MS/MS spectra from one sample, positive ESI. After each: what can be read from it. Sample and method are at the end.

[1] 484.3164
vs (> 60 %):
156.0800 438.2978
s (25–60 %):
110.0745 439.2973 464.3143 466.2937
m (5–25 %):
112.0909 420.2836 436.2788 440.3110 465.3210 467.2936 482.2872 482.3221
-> Mass differences fit NH3 to 467.2936, CH3NO to 439.2973. tR 4.0 min.

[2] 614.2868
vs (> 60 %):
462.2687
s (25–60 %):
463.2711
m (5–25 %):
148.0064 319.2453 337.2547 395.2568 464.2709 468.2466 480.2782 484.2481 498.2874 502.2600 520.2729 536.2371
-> Tentatively 3-Sulfocholyltaurine, CC(CCC(=O)NCCS(=O)(=O)O)C1CCC2C3C(O)CC4CC(OS(=O)(=O)O)CCC4(C)C3CC(O)C12C or a related isomer (C26H45NO10S2, [M+NH4]+). What was isolated is the M+1 isotope of that ion. tR 4.2 min.

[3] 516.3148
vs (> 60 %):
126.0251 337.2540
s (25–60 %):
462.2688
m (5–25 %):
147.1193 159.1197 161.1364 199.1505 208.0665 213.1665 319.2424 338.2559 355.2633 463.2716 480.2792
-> Unknown. tR 4.2 min.

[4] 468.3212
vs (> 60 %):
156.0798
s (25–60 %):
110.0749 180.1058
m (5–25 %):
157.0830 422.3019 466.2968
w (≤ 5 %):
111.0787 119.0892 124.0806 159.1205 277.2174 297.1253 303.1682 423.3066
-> Best ion formula, uncertain: C28H42N3O3+. A better scan would help confirm this. tR 4.3 min.

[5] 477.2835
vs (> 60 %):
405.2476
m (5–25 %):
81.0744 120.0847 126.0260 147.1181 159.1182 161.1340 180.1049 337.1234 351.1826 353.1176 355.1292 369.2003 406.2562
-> By mass alone: 161.1340 C12H17+, 159.1182 C12H15+, 147.1181 C11H15+. tR 4.4 min.

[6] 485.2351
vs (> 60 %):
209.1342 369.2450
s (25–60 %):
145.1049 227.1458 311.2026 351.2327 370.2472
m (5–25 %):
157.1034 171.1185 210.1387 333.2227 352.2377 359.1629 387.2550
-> Mass differences fit H3PO4 to 387.2550. Best ion formula, uncertain: C24H38O8P+. Likely class: Steroids and steroid derivatives. tR 4.5 min.

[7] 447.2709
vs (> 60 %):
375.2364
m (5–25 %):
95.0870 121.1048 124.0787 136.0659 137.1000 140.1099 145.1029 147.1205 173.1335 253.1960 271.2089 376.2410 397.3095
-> By mass alone: 145.1029 C11H13+, 95.0870 C7H11+. tR 4.6 min.

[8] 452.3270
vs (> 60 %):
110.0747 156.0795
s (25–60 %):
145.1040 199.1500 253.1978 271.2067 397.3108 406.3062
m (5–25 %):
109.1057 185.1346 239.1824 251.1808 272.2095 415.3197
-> No confident match or formula. tR 4.6 min.

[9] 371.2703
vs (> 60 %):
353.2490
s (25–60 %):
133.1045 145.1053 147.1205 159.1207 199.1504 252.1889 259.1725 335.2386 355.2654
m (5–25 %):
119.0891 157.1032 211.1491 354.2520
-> By mass alone: 157.1032 C12H13+. tR 4.7 min.

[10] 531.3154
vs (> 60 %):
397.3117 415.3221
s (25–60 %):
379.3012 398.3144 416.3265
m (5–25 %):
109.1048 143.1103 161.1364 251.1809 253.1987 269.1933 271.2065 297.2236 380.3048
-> Best ion formula, uncertain: C27H48O8P+. A better scan would help confirm this. Much of the strong signal is not assigned to this ion. tR 4.7 min.

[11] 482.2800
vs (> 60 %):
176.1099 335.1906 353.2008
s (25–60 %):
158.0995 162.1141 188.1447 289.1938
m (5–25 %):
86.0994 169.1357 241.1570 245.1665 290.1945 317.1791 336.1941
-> Unassigned. tR 5.3 min.

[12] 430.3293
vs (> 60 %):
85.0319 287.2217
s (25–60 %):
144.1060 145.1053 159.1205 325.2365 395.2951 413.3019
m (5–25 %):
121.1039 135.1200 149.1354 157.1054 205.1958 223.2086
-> Mass differences fit NH3 to 413.3019, H2O + NH3 to 395.2951. tR 5.4 min.

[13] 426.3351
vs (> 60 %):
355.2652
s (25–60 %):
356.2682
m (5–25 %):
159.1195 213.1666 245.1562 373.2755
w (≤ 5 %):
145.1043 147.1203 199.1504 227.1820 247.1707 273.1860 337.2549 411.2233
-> Candidate ion formulas, none certain: C28H44NO2+ 0.09. tR 5.4 min.

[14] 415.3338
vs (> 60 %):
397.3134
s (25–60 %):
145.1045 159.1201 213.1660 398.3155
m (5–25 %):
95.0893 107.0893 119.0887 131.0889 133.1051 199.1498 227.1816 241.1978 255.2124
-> No confident match or formula. tR 5.5 min.

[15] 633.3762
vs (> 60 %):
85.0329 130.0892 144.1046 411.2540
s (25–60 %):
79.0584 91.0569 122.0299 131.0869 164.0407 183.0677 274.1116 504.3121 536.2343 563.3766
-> By mass alone: 131.0869 C10H11+. tR 6.0 min.

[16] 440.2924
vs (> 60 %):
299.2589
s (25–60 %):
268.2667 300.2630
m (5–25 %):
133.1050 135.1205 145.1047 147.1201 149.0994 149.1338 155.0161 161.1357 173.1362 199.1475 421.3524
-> By mass alone: 149.1338 C11H17+. tR 6.2 min.

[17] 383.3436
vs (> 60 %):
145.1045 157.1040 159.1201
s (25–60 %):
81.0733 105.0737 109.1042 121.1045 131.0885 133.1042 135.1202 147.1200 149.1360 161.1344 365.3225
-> By mass alone: 161.1344 C12H17+. tR 6.7 min.

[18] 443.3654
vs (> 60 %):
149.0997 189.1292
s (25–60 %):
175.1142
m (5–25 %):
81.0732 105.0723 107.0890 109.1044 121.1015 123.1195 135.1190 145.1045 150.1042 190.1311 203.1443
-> By mass alone: 135.1190 C10H15+. tR 6.8 min.

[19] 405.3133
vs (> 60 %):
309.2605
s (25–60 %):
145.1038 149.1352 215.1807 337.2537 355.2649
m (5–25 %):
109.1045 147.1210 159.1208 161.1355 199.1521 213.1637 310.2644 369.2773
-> Best ion formula, uncertain: C27H42NaO+. Another ion of the same compound would help confirm this. Much of the strong signal is not assigned to this ion. tR 6.8 min.

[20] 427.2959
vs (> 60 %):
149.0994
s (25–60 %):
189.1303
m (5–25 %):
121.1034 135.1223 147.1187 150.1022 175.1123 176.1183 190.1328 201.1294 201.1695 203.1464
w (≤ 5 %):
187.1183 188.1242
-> By mass alone: 147.1187 C11H15+, 121.1034 C9H13+. tR 6.8 min.

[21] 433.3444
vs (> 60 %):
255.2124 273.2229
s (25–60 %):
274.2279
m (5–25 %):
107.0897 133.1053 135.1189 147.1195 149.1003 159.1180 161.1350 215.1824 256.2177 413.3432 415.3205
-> By mass alone: 159.1180 C12H15+, 135.1189 C10H15+. Candidate ion formulas, none certain: C26H45N2O3+ 0.78. If right, neutral C26H44N2O3, [M+H]+. tR 7.2 min.

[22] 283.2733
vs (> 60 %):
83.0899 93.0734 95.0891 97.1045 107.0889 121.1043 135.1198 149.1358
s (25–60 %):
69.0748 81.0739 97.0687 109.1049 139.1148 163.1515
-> Not annotated. tR 7.3 min.

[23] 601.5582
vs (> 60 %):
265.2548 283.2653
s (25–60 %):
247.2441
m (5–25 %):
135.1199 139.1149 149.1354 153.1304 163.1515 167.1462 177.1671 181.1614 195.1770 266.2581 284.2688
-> Candidate ion formulas, none certain: C40H73O3+ 0.71. If right, neutral C40H72O3, [M+H]+. tR 7.3 min.

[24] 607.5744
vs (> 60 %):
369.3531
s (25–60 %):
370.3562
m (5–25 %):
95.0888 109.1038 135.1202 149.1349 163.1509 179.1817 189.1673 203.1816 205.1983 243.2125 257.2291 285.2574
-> By mass alone: 149.1349 C11H17+. tR 8.5 min.

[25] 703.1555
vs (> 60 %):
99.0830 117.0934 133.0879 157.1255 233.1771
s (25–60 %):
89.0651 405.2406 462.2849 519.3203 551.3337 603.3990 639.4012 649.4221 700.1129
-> Reads as siloxane background ion. A better scan would help confirm this. tR 9.5 min.

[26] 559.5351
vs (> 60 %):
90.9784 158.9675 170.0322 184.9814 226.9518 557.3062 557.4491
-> Reads as inorganic or metal-containing ion. A better scan would help confirm this. tR 11.5 min.

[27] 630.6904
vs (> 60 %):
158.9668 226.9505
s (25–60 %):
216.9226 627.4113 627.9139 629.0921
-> Reads as inorganic or metal-containing ion. A better scan would help confirm this. tR 11.6 min.

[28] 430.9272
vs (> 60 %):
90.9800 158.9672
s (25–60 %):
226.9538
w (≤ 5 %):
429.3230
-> Reads as inorganic or metal-containing ion. tR 12.2 min.

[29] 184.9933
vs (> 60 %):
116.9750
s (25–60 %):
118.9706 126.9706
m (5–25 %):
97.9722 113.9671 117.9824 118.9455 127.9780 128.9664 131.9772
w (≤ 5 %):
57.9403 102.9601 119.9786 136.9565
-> Reads as inorganic or metal-containing ion. tR 12.4 min.

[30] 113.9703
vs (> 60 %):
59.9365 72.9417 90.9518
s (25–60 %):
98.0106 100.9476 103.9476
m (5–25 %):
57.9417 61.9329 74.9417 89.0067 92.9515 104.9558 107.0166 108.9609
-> Reads as inorganic or metal-containing ion. tR 12.4 min.

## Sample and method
Organism: Mus musculus
MS platform: impact
Preparation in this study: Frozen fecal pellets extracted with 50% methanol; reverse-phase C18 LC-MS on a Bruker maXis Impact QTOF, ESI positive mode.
Extract: 50% methanol
Treatment: Trypanosoma cruzi infection (CL+Luc)
Method: LC-MS C18 positive ESI, maXis Impact
Time: day 90 post-infection
Material: feces
Latitude and longitude as deposited: 32.84 N, 117.26 W
Health: Chagas disease (infected)
Infection phase: post
Keywords: Chagas, fecal, Trypanosoma cruzi
Repository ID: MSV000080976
